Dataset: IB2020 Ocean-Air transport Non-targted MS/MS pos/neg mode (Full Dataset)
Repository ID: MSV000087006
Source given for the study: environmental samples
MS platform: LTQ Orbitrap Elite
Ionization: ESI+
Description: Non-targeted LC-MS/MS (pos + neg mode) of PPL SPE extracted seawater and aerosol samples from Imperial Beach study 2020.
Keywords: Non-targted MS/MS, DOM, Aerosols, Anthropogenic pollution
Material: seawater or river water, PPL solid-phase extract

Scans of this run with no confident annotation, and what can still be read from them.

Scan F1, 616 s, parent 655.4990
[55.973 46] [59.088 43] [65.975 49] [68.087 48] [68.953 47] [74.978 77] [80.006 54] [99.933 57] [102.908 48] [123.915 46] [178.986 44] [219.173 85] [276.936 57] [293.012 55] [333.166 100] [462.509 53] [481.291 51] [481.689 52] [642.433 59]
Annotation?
Ion formula C34H71O11+; adduct and structure open. This scan alone may not settle the call.

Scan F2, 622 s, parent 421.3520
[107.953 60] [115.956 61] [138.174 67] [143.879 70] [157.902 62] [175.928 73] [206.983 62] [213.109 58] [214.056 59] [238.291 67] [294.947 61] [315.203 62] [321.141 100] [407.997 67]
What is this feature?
Ion formula C23H49O6+; adduct and structure open. This scan alone may not settle the call.

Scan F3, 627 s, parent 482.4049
[58.085 3] [63.964 3] [71.085 12] [C5H11+] [73.065 5] [C4H9O+] [85.101 12] [C6H13+] [87.044 5] [C4H7O2+] [89.059 96] [97.101 3] [107.069 13] [C4H11O3+] [117.091 3] [130.086 5] [133.085 91] [140.977 3] [151.096 6] [C6H15O4+] [152.023 4] [177.111 25] [195.122 9] [C8H19O5+] [239.148 9] [C10H23O6+] [283.173 22] [C12H27O7+] [312.094 3] [330.408 3] [366.215 13] [421.272 9] [422.276 100] [426.232 5] [434.324 3] [445.165 3] [450.262 3] [468.078 3] [479.994 10]
Identity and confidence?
Ion C25H56NO7+, likely [M+NH4]+ of C25H52O7; structure open. Class: Organooxygen compounds. This scan alone may not settle the call.
Candidates for C25H52O7 [M+NH4]+, with the chance of each: CCCCCCCCCCCCCOCCOCCOCCOCCOCCOCCO, p=22%; CCCCCCCCCCCC(C)OCCOCCOCCOCCOCCOCCO (in silico), p=6%; not listed, p=72%

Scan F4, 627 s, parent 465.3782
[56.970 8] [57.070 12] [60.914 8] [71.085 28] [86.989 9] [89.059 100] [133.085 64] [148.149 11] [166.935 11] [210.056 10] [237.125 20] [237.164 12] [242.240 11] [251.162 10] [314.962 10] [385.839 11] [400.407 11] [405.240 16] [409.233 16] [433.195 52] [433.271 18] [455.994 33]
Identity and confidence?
[M+H]+ of C25H52O7; a weak lead is CCCCCCCCCCCCCOCCOCCOCCOCCOCCOCCO or something close to it.

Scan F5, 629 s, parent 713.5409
[57.070 8] [C4H9+] [59.049 100] [C3H7O+] [81.041 3] [97.101 3] [99.080 3] [101.096 5] [C6H13O+] [106.103 3] [115.111 23] [C7H15O+] [117.090 30] [C6H13O2+] [117.995 3] [173.153 38] [C10H21O2+] [244.745 3] [371.149 4] [381.966 4] [405.059 3] [441.405 3] [525.297 6]
Identity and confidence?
Ion C37H77O12+, likely [M+H]+ of C37H76O12; structure open. Class: Organooxygen compounds.
Candidates for C37H76O12 [M+H]+, with the chance of each: CCCCOC(C)COC(C)COC(C)COC(C)COC(C)COC(C)COC(C)COC(C)COC(C)COC(C)COC(C)CO, p=24%; CCCCOCC(C)OCC(C)OCC(C)OCC(C)OCC(C)OCC(C)OCC(C)OCC(C)OCC(C)OCC(C)OCC(C)O, p=19%; not listed, p=57%

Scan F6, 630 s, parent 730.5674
[57.070 6] [C4H9+] [59.046 13] [59.049 100] [C3H7O+] [73.028 3] [75.975 3] [100.076 4] [101.096 7] [C6H13O+] [115.075 3] [115.111 39] [C7H15O+] [117.091 37] [C6H13O2+] [173.153 67] [C10H21O2+] [184.073 16] [C9H12O4+•] [311.726 3] [331.223 3] [341.944 3]
Annotation?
Ion C37H80NO12+, likely [M+NH4]+ of C37H76O12; structure open. Class: Organooxygen compounds.
Candidates for C37H76O12 [M+NH4]+, with the chance of each: CCCCOCC(C)OCC(C)OCC(C)OCC(C)OCC(C)OCC(C)OCC(C)OCC(C)OCC(C)OCC(C)OCC(C)O, p=34%; CCCCOC(C)COC(C)COC(C)COC(C)COC(C)COC(C)COC(C)COC(C)COC(C)COC(C)COC(C)CO, p=23%; CCCCOCCCOCCCOCCCOCCCOCCCOCCCOCCCOCCCOCCCOCCCOCCCO, p=4%; not listed, p=39%

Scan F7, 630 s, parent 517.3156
[207.138 5] [C13H19O2+] [209.117 41] [C12H17O3+] [237.112 100] [C13H17O4+] [293.174 6] [C17H25O4+] [461.253 4]
Annotation?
Ion C30H45O7+, likely [M+H]+ of C30H44O7; structure open.

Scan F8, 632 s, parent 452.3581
[59.049 5] [C3H7O+] [71.085 8] [C5H11+] [85.101 8] [C6H13+] [89.059 10] [C4H9O2+] [103.074 4] [117.054 100] [C5H9O3+] [133.085 10] [C6H13O3+] [161.080 8] [C7H13O4+] [267.143 4] [C11H23O7+]
Best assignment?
[M+NH4]+ of C23H46O7; a weak lead is CCCCCCCCCCCCOCCOCCOCCOCCOCC(=O)OC or something close to it. Class: Carboxylic acids and derivatives.
Candidates for C23H46O7 [M+NH4]+, with the chance of each: CCCCCCCCCCCCOCCOCCOCCOCCOCC(=O)OC, p=60%; CCCCCCCCCCCCOCCOCCOCCOCCOCCC(=O)O, p=4%; not listed, p=36%

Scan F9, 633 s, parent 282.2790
[69.070 9] [C5H9+] [71.085 5] [C5H11+] [81.069 9] [C6H9+] [83.085 18] [C6H11+] [95.085 14] [C7H11+] [97.064 6] [C6H9O+] [97.101 24] [C7H13+] [100.075 11] [C5H10NO+] [107.085 5] [C8H11+] [109.101 10] [C8H13+] [111.080 8] [C7H11O+] [111.116 17] [C8H15+] [114.091 16] [C6H12NO+] [121.101 10] [C9H13+] [123.116 7] [C9H15+] [125.096 8] [C8H13O+] [125.132 5] [C9H17+] [128.107 13] [C7H14NO+] [135.116 15] [C10H15+] [137.132 5] [C10H17+] [139.111 7] [C9H15O+] [142.122 9] [C8H16NO+] [149.132 15] [C11H17+] [153.127 5] [C10H17O+] [156.138 7] [C9H18NO+] [163.148 10] [170.154 6] [C10H20NO+] [177.163 7] [191.179 6] [198.185 5] [C12H24NO+] [212.200 5] [C13H26NO+] [247.242 42] [C18H31+] [248.245 7] [265.252 34] [C18H33O+] [266.255 6] [282.279 100] [C18H36NO+ precursor]
What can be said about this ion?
A weak lead: FA 18:1 amide, C18H35NO, [M+H]+.

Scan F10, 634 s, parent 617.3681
[175.111 4] [181.049 4] [C9H9O4+] [191.106 6] [C12H15O2+] [207.138 4] [C13H19O2+] [209.116 28] [C12H17O3+] [219.101 4] [C13H15O3+] [229.157 4] [237.111 100] [C13H17O4+] [247.168 4] [249.147 6] [C15H21O3+] [255.121 4] [257.153 5] [C17H21O2+] [265.179 4] [275.162 6] [C17H23O3+] [289.179 4] [C18H25O3+] [293.174 14] [C17H25O4+]
Identity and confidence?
Tentative composition C35H53O9+.
Candidates for C35H52O9 [M+H]+, with the chance of each: C=C1C=C(C)C(C)C(O)CC(=O)C(C)CC(=O)CC2CCC(O2)C(C=CC=C(C)C)OC(=O)CC2OC(CC2C)C(O)C1O, p=15%; not listed, p=85%

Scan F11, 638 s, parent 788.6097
[57.070 6] [C4H9+] [59.049 100] [C3H7O+] [101.096 8] [C6H13O+] [115.111 36] [C7H15O+] [117.091 36] [C6H13O2+] [173.153 78] [C10H21O2+] [175.131 7] [C9H19O3+] [390.408 6] [C27H52N+]
Identity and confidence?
Ion C40H86NO13+, likely [M+NH4]+ of C40H82O13; structure open. Class: Organooxygen compounds.
Candidates for C40H82O13 [M+NH4]+, with the chance of each: CCCCOCC(C)OCC(C)OCC(C)OCC(C)OCC(C)OCC(C)OCC(C)OCC(C)OCC(C)OCC(C)OCC(C)OCC(C)O, p=40%; CCCCOC(C)COC(C)COC(C)COC(C)COC(C)COC(C)COC(C)COC(C)COC(C)COC(C)COC(C)COC(C)CO, p=26%; not listed, p=34%

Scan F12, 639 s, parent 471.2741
[95.085 4] [C7H11+] [97.101 4] [C7H13+] [107.085 4] [C8H11+] [109.101 5] [C8H13+] [121.101 4] [C9H13+] [123.117 4] [C9H15+] [133.101 4] [C10H13+] [135.117 3] [C10H15+] [149.096 7] [C10H13O+] [173.096 3] [C12H13O+] [191.107 3] [201.091 4] [C13H13O2+] [219.174 6] [C15H23O+] [233.154 3] [239.128 3] [241.158 4] [C17H21O+] [243.139 3] [247.133 4] [C15H19O3+] [259.168 5] [C17H23O2+] [299.199 6] [C20H27O2+] [339.231 7] [C23H31O2+] [341.174 4] [C21H25O4+] [351.195 4] [355.264 4] [365.247 6] [397.274 5] [407.254 5] [411.287 3] [413.269 8] [439.244 27] [440.249 3] [471.272 100] [C28H39O6+ precursor]
What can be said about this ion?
Ion C28H39O6+, likely [M+H]+ of C28H38O6; structure open.

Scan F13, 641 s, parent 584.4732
[57.069 7] [C4H9+] [71.085 14] [C5H11+] [73.064 3] [85.101 12] [C6H13+] [87.044 5] [C4H7O2+] [89.059 100] [C4H9O2+] [107.070 7] [C4H11O3+] [111.116 4] [117.090 5] [C6H13O2+] [130.085 4] [133.085 81] [C6H13O3+] [177.112 20] [C8H17O4+]
What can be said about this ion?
[M+NH4]+ of C30H62O9; a weak lead is CCCCCCCCCCCCCCOCCOCCOCCOCCOCCOCCOCCOCCO or something close to it. Class: Organooxygen compounds.
Candidates for C30H62O9 [M+NH4]+, with the chance of each: CCCCCCCCCCCCCCOCCOCCOCCOCCOCCOCCOCCOCCO, p=56%; not listed, p=44%

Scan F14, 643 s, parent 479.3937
[57.070 9] [C4H9+] [71.085 22] [C5H11+] [73.065 6] [C4H9O+] [83.085 5] [C6H11+] [85.101 19] [C6H13+] [89.059 100] [97.100 4] [C7H13+] [107.070 7] [C4H11O3+] [111.116 3] [117.090 3] [130.085 5] [133.085 58] [177.112 12] [283.172 4] [366.170 4]
Annotation?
[M+H]+ of C26H54O7; a weak lead is 3,6,9,12,15,18-Hexaoxadotriacontan-1-ol, CCCCCCCCCCCCCCOCCOCCOCCOCCOCCOCCO or something close to it. Class: Organooxygen compounds.
Candidates for C26H54O7 [M+H]+, with the chance of each: 3,6,9,12,15,18-Hexaoxadotriacontan-1-ol, CCCCCCCCCCCCCCOCCOCCOCCOCCOCCOCCO, p=65%; not listed, p=35%

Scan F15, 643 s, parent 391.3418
[57.070 10] [C4H9+] [71.085 19] [C5H11+] [85.101 18] [C6H13+] [89.059 100] [90.063 6] [97.101 4] [107.070 15] [C4H11O3+] [130.086 4] [133.085 56] [134.089 5] [151.096 11] [C6H15O4+] [177.112 8] [195.122 21] [C8H19O5+]
Annotation?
[M+H]+ of C22H46O5; a weak lead is 2-[2-[2-(2-tetradecoxyethoxy)ethoxy]ethoxy]ethanol, CCCCCCCCCCCCCCOCCOCCOCCOCCO or something close to it. Class: Organooxygen compounds.
Candidates for C22H46O5 [M+H]+, with the chance of each: 2-[2-[2-(2-tetradecoxyethoxy)ethoxy]ethoxy]ethanol, CCCCCCCCCCCCCCOCCOCCOCCOCCO, p=64%; not listed, p=36%

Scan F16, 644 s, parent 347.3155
[57.070 11] [C4H9+] [71.085 22] [C5H11+] [83.085 3] [85.101 21] [C6H13+] [89.059 100] [107.070 11] [C4H11O3+] [130.086 6] [133.085 27] [151.096 37] [C6H15O4+] [193.121 3] [303.995 3] [315.230 4] [331.989 3]
Which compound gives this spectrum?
[M+H]+ of C20H42O4; a weak lead is 2-[2-(2-tetradecoxyethoxy)ethoxy]ethanol, CCCCCCCCCCCCCCOCCOCCOCCO or something close to it. Class: Organooxygen compounds.
Candidates for C20H42O4 [M+H]+, with the chance of each: 2-[2-(2-tetradecoxyethoxy)ethoxy]ethanol, CCCCCCCCCCCCCCOCCOCCOCCO, p=70%; not listed, p=30%
